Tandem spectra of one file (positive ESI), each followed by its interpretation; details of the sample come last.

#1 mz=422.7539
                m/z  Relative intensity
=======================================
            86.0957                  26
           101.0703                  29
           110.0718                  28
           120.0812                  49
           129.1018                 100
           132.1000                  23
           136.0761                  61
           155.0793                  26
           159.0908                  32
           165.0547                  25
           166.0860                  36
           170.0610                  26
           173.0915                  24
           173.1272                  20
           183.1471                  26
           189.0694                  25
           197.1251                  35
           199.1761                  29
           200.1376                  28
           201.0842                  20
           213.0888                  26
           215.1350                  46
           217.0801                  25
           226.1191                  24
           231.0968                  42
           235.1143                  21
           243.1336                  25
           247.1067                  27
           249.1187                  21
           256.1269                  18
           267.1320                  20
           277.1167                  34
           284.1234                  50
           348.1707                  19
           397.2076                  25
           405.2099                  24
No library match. No confident formula. Low-mass fragments fit 173.0915 C7H13N2O3+, 159.0908 C10H11N2+, 129.1018 C6H13N2O+, 101.0703 C4H9N2O+, 86.0957 C5H12N+. Often a marker: 159.0908 (tryptophan immonium), 86.0957 (leucine or isoleucine immonium); isomers are possible. RT 3.0 min.

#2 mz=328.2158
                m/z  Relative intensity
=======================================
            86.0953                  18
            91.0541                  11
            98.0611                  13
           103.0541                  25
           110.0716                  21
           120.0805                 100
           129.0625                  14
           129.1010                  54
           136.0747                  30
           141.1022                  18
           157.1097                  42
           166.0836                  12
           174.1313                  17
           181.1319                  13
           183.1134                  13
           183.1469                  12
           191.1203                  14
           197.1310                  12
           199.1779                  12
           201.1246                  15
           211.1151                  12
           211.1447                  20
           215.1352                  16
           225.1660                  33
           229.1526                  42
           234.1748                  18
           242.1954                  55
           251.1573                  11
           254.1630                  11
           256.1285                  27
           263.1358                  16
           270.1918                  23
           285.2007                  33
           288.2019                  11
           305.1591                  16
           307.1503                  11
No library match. No confident formula. Low-mass fragments fit 141.1022 C7H13N2O+, 120.0805 C8H10N+, 103.0541 C8H7+, 91.0541 C7H7+. Often a marker: 120.0805 (phenylalanine immonium); isomers are possible. RT 3.0 min.

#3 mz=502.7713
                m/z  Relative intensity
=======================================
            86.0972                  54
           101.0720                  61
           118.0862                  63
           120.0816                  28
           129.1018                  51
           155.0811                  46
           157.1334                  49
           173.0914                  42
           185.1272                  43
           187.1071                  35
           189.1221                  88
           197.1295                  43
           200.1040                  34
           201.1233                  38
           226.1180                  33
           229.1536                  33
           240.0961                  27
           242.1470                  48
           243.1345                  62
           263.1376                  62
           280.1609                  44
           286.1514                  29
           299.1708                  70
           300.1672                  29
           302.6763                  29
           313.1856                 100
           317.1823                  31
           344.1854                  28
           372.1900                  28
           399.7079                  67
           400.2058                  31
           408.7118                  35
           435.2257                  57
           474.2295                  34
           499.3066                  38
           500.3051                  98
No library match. No confident formula. Low-mass fragments fit 173.0914 C7H13N2O3+, 157.1334 C8H17N2O+, 155.0811 C7H11N2O2+, 129.1018 C6H13N2O+, 118.0862 C5H12NO2+. RT 3.0 min.

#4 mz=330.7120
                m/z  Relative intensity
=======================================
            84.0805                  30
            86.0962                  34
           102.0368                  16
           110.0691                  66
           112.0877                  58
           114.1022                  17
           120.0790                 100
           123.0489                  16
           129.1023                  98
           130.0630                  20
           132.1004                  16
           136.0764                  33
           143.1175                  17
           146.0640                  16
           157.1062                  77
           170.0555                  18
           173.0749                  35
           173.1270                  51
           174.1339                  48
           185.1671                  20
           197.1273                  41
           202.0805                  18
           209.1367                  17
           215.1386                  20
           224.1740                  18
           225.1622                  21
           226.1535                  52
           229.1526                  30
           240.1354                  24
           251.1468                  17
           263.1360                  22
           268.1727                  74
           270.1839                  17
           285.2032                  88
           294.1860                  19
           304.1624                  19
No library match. No confident formula. Low-mass fragments fit 129.1023 C6H13N2O+, 114.1022 C5H12N3+, 86.0962 C5H12N+, 84.0805 C5H10N+. Often a marker: 86.0962 (leucine or isoleucine immonium), 84.0805 (lysine or pipecolate immonium); isomers are possible. RT 3.0 min.

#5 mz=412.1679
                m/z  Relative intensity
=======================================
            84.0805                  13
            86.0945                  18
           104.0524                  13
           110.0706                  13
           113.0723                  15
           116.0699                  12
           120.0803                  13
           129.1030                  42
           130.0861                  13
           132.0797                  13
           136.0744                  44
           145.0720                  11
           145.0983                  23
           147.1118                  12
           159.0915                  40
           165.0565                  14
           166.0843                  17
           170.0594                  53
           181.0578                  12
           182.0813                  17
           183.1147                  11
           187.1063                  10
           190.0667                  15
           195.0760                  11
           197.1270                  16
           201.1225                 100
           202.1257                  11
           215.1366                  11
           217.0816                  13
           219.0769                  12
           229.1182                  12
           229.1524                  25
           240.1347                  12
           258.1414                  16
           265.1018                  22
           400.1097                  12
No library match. No confident formula. Low-mass fragments fit 159.0915 C10H11N2+, 147.1118 C6H15N2O2+, 130.0861 C6H12NO2+, 120.0803 C8H10N+, 116.0699 C5H10NO2+, 110.0706 C5H8N3+, 84.0805 C5H10N+. Often a marker: 159.0915 (tryptophan immonium); isomers are possible. RT 3.0 min.

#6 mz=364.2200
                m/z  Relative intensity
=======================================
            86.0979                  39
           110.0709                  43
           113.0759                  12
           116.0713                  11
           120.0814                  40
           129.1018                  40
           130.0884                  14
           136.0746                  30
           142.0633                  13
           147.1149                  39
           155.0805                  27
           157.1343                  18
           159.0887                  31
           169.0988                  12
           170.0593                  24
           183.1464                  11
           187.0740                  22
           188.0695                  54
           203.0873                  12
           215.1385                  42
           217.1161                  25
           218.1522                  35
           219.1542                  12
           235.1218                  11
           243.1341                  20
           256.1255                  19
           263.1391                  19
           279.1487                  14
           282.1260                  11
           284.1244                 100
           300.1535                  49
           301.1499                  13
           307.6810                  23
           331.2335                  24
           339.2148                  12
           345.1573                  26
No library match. No confident formula. Low-mass fragments fit 129.1018 C6H13N2O+, 110.0709 C5H8N3+. Often a marker: 110.0709 (histidine immonium); isomers are possible. RT 3.1 min.

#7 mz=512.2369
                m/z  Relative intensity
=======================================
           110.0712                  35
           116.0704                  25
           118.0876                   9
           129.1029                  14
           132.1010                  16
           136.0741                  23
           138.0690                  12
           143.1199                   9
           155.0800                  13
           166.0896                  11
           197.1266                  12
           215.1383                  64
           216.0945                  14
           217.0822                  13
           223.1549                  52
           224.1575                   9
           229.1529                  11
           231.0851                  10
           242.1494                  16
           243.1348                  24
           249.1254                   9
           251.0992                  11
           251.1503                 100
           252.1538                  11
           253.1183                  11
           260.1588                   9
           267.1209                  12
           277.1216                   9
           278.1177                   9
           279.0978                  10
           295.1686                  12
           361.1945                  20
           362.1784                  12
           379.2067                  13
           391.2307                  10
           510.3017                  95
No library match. No confident formula. Low-mass fragments fit 116.0704 C5H10NO2+, 110.0712 C5H8N3+. Often a marker: 110.0712 (histidine immonium); isomers are possible. RT 3.1 min.

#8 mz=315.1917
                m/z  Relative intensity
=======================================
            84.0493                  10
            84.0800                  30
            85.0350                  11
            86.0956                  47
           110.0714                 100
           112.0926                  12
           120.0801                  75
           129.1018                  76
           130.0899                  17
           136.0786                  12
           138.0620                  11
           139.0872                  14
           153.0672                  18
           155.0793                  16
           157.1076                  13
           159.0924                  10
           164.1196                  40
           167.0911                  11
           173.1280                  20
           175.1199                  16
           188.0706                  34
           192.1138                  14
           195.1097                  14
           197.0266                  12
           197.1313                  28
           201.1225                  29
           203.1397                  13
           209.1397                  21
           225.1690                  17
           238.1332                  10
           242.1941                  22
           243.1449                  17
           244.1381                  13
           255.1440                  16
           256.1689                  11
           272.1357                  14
Best ion formula, uncertain: C15H27N2O5+. A better scan would help confirm this. RT 3.1 min.

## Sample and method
Species: Homo sapiens
Acquired on: maXis
Sample: material: sputum; extract: ethyl acetate and methanol; method: Bruker maXis Impact II, C18 reversed-phase LC-MS/MS; clinical group: cystic fibrosis
Dataset: Longitudinal CF Sputum Samples
MassIVE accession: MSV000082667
